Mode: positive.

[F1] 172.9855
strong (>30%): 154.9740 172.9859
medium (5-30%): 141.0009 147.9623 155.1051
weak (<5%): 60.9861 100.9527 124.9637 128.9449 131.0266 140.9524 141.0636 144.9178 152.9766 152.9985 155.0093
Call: Likely inorganic or metal-containing ion. RT = 18.4 min

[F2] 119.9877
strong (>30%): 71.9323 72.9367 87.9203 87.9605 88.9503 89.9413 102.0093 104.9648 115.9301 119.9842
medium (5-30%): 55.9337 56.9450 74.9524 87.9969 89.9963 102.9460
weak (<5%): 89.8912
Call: Likely inorganic or metal-containing ion. RT = 18.5 min

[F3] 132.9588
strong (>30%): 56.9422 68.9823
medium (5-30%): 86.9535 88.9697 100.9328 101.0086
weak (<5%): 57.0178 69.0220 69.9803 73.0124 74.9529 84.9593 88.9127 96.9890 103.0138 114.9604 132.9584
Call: Likely inorganic or metal-containing ion. RT = 18.5 min

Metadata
Source: Mus musculus
Instrument: 6545 Q-TOF LC/MS
Study design: Bronchoalveolar lavage fluid from mice with or without induced acute respiratory distress syndrome was analysed by untargeted metabolomics. ARDS mice were treated with engineered extracellular vesicles carrying IL-10 or IL-4, and compared with sham-treated and LPS-only mice and with healthy controls.
Latitude and longitude as deposited: 40.00 N, 83.02 W
Health: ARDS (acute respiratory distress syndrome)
Material: bronchoalveolar lavage fluid
Treatment: sham
Extract: chloroform-methanol-water (1:3:1)
Project: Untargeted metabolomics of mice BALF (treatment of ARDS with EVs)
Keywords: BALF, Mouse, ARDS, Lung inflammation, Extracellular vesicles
